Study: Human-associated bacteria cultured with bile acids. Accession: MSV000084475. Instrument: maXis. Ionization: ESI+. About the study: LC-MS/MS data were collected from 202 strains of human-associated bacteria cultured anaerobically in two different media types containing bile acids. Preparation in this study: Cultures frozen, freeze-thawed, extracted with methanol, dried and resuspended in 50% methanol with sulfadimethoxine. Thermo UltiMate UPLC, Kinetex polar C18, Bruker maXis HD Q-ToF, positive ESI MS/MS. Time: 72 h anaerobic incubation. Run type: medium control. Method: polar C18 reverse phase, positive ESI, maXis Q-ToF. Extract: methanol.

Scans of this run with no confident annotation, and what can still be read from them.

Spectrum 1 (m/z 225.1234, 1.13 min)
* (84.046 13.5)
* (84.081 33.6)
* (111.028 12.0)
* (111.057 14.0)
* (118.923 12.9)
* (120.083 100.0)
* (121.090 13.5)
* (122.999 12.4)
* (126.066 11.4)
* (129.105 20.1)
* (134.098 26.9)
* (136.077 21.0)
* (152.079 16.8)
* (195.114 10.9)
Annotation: Best ion formula, uncertain: C11H17N2O3+. Estimated probability 0.72.
Annotated peaks: 84.081 C5H10N+ | 111.057 C5H7N2O+ | 120.083 C8H10N+ | 121.090 C8H11N+• | 134.098 C9H12N+ loss of C2H5NO3 | 136.077 C8H10NO+ loss of C3H7NO2 | 195.114 C10H15N2O2+ loss of CH2O

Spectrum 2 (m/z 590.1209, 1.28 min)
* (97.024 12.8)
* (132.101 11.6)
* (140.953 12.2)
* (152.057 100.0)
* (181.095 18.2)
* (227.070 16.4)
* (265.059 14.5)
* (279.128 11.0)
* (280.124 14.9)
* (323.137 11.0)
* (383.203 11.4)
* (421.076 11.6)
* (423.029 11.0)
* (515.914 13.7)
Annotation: Best ion formula, uncertain: C19H25N7O13P+. A better scan would help confirm this. Estimated probability 0.71.
Annotated peaks: 181.095 C4H13N4O4+
Possible structures for C19H24N7O13P [M+H]+ (probability): N=c1nc(O)c2ncn(C3OC(COP(=O)(O)OC4C(O)C(CO)OC4n4ccc(O)nc4=O)C(O)C3O)c2[nH]1 (0.13) | Nc1nc2c(ncn2C2OC(CO)C(OP(=O)(O)OCC3OC(n4ccc(=O)[nH]c4=O)C(O)C3O)C2O)c(=O)[nH]1 (0.11) | Nc1nc2c(ncn2C2OC(COP(=O)(O)OC3C(CO)OC(n4ccc(=O)[nH]c4=O)C3O)C(O)C2O)c(=O)[nH]1 (0.05) | Nc1nc2c(ncn2C2OC(CO)C(OP(=O)(O)OC3C(O)C(CO)OC3n3ccc(=O)[nH]c3=O)C2O)c(=O)[nH]1 (0.03) | Nc1nc2c(ncn2C2OC(CO)C(O)C2OP(=O)(O)OC2C(O)C(CO)OC2n2ccc(=O)[nH]c2=O)c(=O)[nH]1 (0.03) | not listed (0.65)

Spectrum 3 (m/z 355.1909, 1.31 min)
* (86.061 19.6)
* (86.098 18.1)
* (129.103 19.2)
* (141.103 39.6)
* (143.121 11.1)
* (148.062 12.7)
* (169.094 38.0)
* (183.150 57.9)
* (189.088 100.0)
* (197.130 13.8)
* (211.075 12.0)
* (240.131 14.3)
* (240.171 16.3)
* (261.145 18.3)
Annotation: Low-mass fragments fit 141.103 C7H13N2O+, 86.098 C5H12N+, 86.061 C4H8NO+. No formula scored well. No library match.

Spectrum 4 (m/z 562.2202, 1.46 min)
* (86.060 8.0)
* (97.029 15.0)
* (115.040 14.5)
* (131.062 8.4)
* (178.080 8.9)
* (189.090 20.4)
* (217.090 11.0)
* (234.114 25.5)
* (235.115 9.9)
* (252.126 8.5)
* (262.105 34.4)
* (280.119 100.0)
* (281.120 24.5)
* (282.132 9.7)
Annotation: Low-mass fragments fit 115.040 C5H7O3+. No formula scored well. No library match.

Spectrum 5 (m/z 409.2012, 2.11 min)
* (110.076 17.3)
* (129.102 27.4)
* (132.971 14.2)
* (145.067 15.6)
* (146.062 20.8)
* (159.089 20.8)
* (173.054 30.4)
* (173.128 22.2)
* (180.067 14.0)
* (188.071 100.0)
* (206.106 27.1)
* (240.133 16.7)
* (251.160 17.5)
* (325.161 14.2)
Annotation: No formula scored well. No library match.

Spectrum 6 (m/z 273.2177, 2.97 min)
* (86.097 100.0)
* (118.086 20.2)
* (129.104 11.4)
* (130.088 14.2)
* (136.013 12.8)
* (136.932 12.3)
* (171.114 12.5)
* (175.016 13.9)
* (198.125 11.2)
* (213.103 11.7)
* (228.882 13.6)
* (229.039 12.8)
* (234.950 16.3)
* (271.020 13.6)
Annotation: Best ion formula, uncertain: C14H29N2O3+. Some main peaks are unassigned, so the spectrum may be mixed.

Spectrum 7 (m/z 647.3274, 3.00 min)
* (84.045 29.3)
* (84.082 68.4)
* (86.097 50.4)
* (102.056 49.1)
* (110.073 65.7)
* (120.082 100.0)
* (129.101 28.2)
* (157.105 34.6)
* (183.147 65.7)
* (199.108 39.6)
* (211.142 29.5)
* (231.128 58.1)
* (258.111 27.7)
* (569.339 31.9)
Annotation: Low-mass fragments fit 120.082 C8H10N+, 102.056 C4H8NO2+, 86.097 C5H12N+, 84.082 C5H10N+, 84.045 C4H6NO+. No formula scored well. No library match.

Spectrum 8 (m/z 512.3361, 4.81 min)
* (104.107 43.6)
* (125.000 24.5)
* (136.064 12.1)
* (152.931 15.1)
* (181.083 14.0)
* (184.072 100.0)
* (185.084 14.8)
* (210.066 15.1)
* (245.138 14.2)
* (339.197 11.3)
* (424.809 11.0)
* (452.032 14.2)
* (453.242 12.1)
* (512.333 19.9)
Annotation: Best ion formula, uncertain: C24H51NO8P+. A better scan would help confirm this.

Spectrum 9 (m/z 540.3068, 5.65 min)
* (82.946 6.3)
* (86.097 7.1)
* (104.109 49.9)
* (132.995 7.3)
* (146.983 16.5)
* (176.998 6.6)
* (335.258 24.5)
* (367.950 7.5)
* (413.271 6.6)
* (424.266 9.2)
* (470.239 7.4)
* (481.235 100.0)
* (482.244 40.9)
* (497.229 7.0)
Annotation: A weak lead: LPC 18:3, C26H48NO7P, [M+Na]+. Estimated probability 0.58.
Annotated peaks: 86.097 C5H12N+ | 146.983 C2H5NaO4P+ | 424.266 C23H39NO4P+ | 481.235 C23H39NaO7P+ loss of C3H9N | 482.244 C23H40NaO7P+•

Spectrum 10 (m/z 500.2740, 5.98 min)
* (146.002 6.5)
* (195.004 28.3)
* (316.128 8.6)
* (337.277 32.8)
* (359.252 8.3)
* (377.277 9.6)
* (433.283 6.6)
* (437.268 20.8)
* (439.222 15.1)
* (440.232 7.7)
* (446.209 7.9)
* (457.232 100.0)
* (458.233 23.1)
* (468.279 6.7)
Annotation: Best ion formula, uncertain: C23H44NNaO7P+. Likely class: Glycerophospholipids. Estimated probability 0.89.
Annotated peaks: 195.004 C3H9NaO6P+ | 337.277 C21H37O3+ | 439.222 C21H37NaO6P+ loss of C2H7NO | 458.233 C20H38NNaO7P+ loss of C3H6

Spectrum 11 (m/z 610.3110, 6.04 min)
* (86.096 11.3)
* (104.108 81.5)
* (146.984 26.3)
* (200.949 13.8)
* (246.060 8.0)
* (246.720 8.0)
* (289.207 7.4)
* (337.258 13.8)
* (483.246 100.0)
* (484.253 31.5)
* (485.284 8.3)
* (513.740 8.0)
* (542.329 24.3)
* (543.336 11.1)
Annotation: Low-mass fragments fit 104.108 C5H14NO+, 86.096 C5H12N+. No formula scored well. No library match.

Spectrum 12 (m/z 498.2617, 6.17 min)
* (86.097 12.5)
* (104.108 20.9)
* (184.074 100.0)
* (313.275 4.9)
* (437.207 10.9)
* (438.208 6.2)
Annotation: Low-mass fragments fit 104.108 C5H14NO+, 86.097 C5H12N+. No formula scored well. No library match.

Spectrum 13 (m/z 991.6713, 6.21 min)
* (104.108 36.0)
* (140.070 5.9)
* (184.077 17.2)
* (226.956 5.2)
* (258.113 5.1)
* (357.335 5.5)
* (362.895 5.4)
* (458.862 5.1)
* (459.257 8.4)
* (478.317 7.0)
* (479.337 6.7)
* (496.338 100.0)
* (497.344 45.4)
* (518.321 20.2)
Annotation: Composition C48H101N2O14P2+; not identified further. A better scan would help confirm this. Estimated probability 0.95.
Annotated peaks: 104.108 C5H14NO+ | 184.077 C12H10NO+ | 258.113 C15H16NO3+
